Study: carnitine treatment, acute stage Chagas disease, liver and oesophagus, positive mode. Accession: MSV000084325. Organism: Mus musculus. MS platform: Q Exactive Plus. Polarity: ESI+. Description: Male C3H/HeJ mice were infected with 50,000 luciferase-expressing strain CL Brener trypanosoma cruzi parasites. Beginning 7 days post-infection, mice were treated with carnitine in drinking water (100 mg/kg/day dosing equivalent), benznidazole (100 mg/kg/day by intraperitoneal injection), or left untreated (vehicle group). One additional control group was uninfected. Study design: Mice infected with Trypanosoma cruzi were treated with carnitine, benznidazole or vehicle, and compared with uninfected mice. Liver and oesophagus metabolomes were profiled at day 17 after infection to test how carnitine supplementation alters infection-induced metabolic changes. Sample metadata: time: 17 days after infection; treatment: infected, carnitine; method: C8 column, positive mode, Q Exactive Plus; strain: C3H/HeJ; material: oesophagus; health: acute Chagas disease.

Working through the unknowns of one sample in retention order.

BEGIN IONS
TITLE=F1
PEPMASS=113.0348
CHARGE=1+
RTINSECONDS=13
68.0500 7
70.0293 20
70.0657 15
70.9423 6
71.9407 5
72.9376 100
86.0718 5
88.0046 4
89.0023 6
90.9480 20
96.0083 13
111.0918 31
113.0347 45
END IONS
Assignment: The ion is C4H5N2O2+. A better scan would help confirm this. Much of the strong signal is not assigned to this ion.

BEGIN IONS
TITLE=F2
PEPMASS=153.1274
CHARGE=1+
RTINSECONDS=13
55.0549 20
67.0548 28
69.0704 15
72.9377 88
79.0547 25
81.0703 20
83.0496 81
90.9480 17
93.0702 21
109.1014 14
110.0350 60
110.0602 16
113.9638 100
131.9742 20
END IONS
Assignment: C10H17O+; most likely C10H16O as [M+H]+. No structure assigned.

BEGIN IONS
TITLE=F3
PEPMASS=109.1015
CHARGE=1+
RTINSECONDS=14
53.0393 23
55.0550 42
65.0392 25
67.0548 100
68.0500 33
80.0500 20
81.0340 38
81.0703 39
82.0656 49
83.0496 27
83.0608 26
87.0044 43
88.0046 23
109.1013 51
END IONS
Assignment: The ion is C8H13+. A better scan would help confirm this.

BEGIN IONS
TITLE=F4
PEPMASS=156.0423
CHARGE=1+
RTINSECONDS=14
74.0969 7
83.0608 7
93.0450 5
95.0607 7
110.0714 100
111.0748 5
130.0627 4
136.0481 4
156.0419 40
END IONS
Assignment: Unknown.

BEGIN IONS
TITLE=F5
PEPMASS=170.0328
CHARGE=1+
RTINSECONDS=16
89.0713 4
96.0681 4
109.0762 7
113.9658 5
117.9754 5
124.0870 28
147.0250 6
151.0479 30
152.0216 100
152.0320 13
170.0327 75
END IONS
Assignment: Best ion formula, uncertain: C4H9KN3O2+. Another ion of the same compound would help confirm this. (p = 0.53).
Peak formulas, by exact mass: 89.0713 C3H9N2O+ (CKNO lost); 152.0216 C4H7KN3O+ (H2O lost); 170.0327 C4H9KN3O2+ (precursor)

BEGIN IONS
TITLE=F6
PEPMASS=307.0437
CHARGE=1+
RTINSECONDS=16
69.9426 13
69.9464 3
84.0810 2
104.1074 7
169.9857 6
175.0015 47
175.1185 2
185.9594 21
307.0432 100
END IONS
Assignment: [M+K]+ of C10H12N4O5, probably Inosine, O=c1nc[nH]c2c1ncn2C1OC(CO)C(O)C1O. Another ion of the same compound would help confirm this. (p = 0.75).
Peak formulas, by exact mass: 84.0810 C5H10N+; 169.9857 C4H5KNO4+; 175.0015 C5H4KN4O+; 307.0432 C10H12KN4O5+ (precursor)

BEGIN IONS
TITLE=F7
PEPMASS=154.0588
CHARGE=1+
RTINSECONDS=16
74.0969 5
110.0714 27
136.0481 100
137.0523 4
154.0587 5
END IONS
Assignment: [M+Na]+ of C4H9N3O2, probably Creatine, CN(CC(=O)O)C(=N)N. Class: Carboxylic acids and derivatives. Another ion of the same compound would help confirm this. (p = 0.74).
Peak formulas, by exact mass: 136.0481 C4H7N3NaO+ (H2O lost); 154.0587 C4H9N3NaO2+ (precursor)

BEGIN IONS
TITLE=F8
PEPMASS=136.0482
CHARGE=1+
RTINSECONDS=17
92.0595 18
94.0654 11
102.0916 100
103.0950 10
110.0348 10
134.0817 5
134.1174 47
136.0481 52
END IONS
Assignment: Best ion formula, uncertain: C4H7N3NaO+. Another ion of the same compound would help confirm this. Much of the strong signal is not assigned to this ion.

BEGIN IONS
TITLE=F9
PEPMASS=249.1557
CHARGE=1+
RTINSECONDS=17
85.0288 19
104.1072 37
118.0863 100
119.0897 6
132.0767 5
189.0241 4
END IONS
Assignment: Low-mass fragments fit 118.0863 C5H12NO2+, 104.1072 C5H14NO+. Formula candidates: C9H21N4O4+ 0.10.

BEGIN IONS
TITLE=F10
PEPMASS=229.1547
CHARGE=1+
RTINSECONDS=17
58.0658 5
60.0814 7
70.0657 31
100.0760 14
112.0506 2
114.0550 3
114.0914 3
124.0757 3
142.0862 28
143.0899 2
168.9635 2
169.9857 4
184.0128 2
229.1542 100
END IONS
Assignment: [M]+ of C11H21N2O3; best candidate, uncertain: Tmap, CC(C(=O)N1CCCC1C(=O)[O-])[N+](C)(C)C. Class: Carboxylic acids and derivatives. (p = 0.69).
Chance of each structure for C11H20N2O3 [M]+: Tmap, CC(C(=O)N1CCCC1C(=O)[O-])[N+](C)(C)C, p=69%; none of these, p=31%
Peak formulas, by exact mass: 58.0658 C3H8N+; 60.0814 C3H10N+; 70.0657 C4H8N+; 100.0760 C5H10NO+; 114.0550 C5H8NO2+; 114.0914 C6H12NO+; 124.0757 C7H10NO+; 142.0862 C7H12NO2+ (C4H9NO lost); 229.1542 C11H21N2O3+ (precursor)

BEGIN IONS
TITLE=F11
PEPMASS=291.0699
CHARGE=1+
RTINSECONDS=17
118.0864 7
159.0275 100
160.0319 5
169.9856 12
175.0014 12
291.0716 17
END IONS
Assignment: [M+Na]+ of C10H12N4O5, probably Inosine, O=c1nc[nH]c2c1ncn2C1OC(CO)C(O)C1O. Class: Purine nucleosides. (p = 0.73).
Chance of each structure for C10H12N4O5 [M+Na]+: Inosine, O=c1nc[nH]c2c1ncn2C1OC(CO)C(O)C1O, p=73%; Allopurinol riboside, OCC1OC(n2ncc3c(O)ncnc32)C(O)C1O, p=4%; none of these, p=23%
Peak formulas, by exact mass: 159.0275 C5H4N4NaO+; 175.0014 C7H4NaO4+; 291.0716 C10H12N4NaO5+ (precursor)

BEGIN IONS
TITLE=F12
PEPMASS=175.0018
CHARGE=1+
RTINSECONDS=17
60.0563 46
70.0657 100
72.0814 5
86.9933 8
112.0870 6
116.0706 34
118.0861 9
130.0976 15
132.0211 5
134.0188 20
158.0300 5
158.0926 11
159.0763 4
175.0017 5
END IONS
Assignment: Unassigned.

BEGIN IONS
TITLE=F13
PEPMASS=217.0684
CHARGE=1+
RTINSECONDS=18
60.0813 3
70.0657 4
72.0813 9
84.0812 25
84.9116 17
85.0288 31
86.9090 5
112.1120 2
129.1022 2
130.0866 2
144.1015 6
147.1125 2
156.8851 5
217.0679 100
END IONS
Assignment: Low-mass fragments fit 70.0657 C4H8N+.

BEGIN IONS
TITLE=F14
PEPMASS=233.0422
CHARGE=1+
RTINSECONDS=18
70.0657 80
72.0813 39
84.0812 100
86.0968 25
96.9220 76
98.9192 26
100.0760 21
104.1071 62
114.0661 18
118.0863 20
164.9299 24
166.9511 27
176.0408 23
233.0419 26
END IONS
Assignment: Low-mass fragments fit 114.0661 C4H8N3O+, 100.0760 C5H10NO+, 84.0812 C5H10N+, 72.0813 C4H10N+, 70.0657 C4H8N+.

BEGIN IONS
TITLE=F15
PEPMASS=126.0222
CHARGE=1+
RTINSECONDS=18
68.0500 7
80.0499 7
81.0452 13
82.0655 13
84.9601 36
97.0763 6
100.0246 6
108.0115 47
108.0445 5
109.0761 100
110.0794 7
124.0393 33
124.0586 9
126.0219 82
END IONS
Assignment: The ion is C2H8NO3S+. Much of the strong signal is not assigned to this ion.

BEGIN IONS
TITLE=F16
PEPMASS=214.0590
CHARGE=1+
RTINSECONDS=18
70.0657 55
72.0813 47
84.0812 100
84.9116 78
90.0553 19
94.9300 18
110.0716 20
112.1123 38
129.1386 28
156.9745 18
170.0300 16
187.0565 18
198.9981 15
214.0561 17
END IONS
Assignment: [M+K]+ of C6H13N3O3; best candidate, uncertain: Citrulline, NC(=O)NCCCC(N)C(=O)O. This spectrum alone may not be enough to confirm it. (p = 0.52).
Chance of each structure for C6H13N3O3 [M+K]+: Citrulline, NC(=O)NCCCC(N)C(=O)O, p=52%; none of these, p=48%
Peak formulas, by exact mass: 70.0657 C4H8N+; 72.0813 C4H10N+; 84.0812 C5H10N+; 90.0553 C3H8NO2+; 110.0716 C5H8N3+

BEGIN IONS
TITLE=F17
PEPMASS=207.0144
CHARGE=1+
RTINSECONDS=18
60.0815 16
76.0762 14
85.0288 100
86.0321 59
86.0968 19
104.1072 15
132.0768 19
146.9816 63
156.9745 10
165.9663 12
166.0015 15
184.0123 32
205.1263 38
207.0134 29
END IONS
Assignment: Unknown.

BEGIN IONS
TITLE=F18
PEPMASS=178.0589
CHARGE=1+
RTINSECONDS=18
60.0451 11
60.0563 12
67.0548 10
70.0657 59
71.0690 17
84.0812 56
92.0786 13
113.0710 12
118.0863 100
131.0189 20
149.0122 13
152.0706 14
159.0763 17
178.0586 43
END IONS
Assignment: Best ion formula, uncertain: C6H9N3NaO2+. A better scan would help confirm this. Much of the strong signal is not assigned to this ion.

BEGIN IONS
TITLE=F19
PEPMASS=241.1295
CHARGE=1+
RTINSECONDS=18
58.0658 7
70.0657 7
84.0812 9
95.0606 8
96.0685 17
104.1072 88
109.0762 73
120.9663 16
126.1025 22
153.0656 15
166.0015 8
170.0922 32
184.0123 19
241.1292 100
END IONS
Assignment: [M+H]+ of C10H16N4O3, probably Anserine, Cn1cncc1CC(NC(=O)CCN)C(=O)O. Class: Peptidomimetics. (p = 0.84).
Chance of each structure for C10H16N4O3 [M+H]+: Anserine, Cn1cncc1CC(NC(=O)CCN)C(=O)O, p=84%; Balenine, Cn1cnc(CC(NC(=O)CCN)C(=O)O)c1, p=3%; none of these, p=13%
Peak formulas, by exact mass: 58.0658 C3H8N+; 70.0657 C4H8N+; 84.0812 C5H10N+; 95.0606 C5H7N2+ (piece *Cc1cncn1C); 104.1072 C5H14NO+; 109.0762 C6H9N2+; 126.1025 C6H12N3+; 153.0656 C7H9N2O2+ (piece *C(Cc1cncn1C)C(=O)O); 170.0922 C7H12N3O2+ (piece *NC(Cc1cncn1C)C(=O)O); 241.1292 C10H17N4O3+ (precursor)

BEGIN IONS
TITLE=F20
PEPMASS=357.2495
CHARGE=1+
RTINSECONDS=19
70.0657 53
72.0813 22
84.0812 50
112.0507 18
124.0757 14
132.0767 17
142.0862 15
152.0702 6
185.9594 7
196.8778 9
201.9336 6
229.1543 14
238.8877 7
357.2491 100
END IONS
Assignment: Low-mass fragments fit 112.0507 C4H6N3O+, 84.0812 C5H10N+, 72.0813 C4H10N+, 70.0657 C4H8N+. Formula candidates: C17H33N4O4+ 0.32.

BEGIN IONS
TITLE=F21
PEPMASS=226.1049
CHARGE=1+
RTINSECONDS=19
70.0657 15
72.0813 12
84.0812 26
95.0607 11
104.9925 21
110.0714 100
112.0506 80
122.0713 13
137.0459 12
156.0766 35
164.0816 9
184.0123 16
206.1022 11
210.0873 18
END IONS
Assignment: C9H17NNaO4+; most likely C9H17NO4 as [M+Na]+. No structure assigned. Another ion of the same compound would help confirm this. (p = 0.76).
Peak formulas, by exact mass: 70.0657 C4H8N+; 72.0813 C4H10N+; 84.0812 C5H10N+

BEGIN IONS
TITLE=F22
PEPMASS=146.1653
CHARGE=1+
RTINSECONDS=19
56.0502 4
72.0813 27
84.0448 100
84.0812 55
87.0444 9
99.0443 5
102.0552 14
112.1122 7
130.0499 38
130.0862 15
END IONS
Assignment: The ion is C7H20N3+. Much of the strong signal is not assigned to this ion.

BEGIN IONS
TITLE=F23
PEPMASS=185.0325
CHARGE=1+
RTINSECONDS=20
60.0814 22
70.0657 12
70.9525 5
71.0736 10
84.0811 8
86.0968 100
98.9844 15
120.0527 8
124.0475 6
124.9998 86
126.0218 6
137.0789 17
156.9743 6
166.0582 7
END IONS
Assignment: Best ion formula, uncertain: C5H10KN2O3+. Another ion of the same compound would help confirm this. (p = 0.74).
Peak formulas, by exact mass: 60.0814 C3H10N+; 70.0657 C4H8N+; 70.9525 KO2+; 98.9844 C2H4KO2+ (C3H6N2O lost); 124.9998 C4H6KO2+ (CH4N2O lost)

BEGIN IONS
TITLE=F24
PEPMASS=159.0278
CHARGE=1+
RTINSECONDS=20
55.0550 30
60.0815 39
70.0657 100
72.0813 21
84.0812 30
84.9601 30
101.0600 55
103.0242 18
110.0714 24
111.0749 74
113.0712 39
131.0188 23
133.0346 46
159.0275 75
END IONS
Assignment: Low-mass fragments fit 55.0550 C4H7+.

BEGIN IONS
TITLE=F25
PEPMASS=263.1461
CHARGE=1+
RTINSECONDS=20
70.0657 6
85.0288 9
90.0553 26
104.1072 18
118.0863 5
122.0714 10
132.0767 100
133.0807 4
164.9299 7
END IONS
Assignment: [2M+H]+ of C4H9N3O2; best candidate, uncertain: Creatine, CN(CC(=O)O)C(=N)N. Another ion of the same compound would help confirm this. (p = 0.58).
Peak formulas, by exact mass: 70.0657 C4H8N+; 85.0288 C4H5O2+; 90.0553 C3H8NO2+; 104.1072 C5H14NO+; 118.0863 C5H12NO2+; 122.0714 C6H8N3+; 132.0767 C4H10N3O2+

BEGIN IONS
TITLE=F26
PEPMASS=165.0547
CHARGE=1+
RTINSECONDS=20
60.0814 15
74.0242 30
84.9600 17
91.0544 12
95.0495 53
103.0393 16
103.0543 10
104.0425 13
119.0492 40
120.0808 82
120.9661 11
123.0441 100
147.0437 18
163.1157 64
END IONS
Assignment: Losses from the precursor: H2O to 147.0437, C2H2O to 123.0441, CH2O2 to 119.0492, C2H2O3 to 91.0544. Low-mass fragments fit 103.0543 C8H7+, 95.0495 C6H7O+, 91.0544 C7H7+, 60.0814 C3H10N+.

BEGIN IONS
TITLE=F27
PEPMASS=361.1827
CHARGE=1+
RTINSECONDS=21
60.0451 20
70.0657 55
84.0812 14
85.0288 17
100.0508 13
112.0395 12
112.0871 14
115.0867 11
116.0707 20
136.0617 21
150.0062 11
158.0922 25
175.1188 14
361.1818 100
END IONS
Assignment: Best ion formula, uncertain: C13H25N6O6+. (p = 0.69).
Peak formulas, by exact mass: 60.0451 C2H6NO+; 70.0657 C4H8N+; 84.0812 C5H10N+; 85.0288 C4H5O2+; 100.0508 C3H6N3O+; 112.0395 C5H6NO2+; 112.0871 C5H10N3+; 115.0867 C5H11N2O+; 116.0707 C5H10NO2+; 158.0922 C6H12N3O2+; 175.1188 C6H15N4O2+; 361.1818 C13H25N6O6+ (precursor)

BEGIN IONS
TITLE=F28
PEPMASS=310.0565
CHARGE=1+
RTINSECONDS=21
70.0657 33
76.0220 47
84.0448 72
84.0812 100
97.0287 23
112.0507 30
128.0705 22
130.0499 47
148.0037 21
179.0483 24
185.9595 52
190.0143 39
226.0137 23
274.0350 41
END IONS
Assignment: Best ion formula, uncertain: C8H17NNaO8S+. This spectrum alone may not be enough to confirm it. (p = 0.59).
Chance of each structure for C8H17NO8S [M+Na]+: O=CC(NCCS(=O)(=O)O)C(O)C(O)C(O)CO (in silico), p=10%; none of these, p=90%
Peak formulas, by exact mass: 70.0657 C4H8N+; 76.0220 C2H6NS+; 84.0448 C4H6NO+; 84.0812 C5H10N+; 97.0287 C5H5O2+; 128.0705 C6H10NO2+; 130.0499 C5H8NO3+; 148.0037 C2H7NNaO3S+; 190.0143 C4H9NNaO4S+

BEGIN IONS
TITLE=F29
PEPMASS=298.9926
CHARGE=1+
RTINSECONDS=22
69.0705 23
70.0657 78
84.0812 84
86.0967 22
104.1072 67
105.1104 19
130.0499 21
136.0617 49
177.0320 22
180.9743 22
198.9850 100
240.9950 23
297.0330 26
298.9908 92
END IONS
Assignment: Low-mass fragments fit 86.0967 C5H12N+, 84.0812 C5H10N+, 70.0657 C4H8N+, 69.0705 C5H9+.
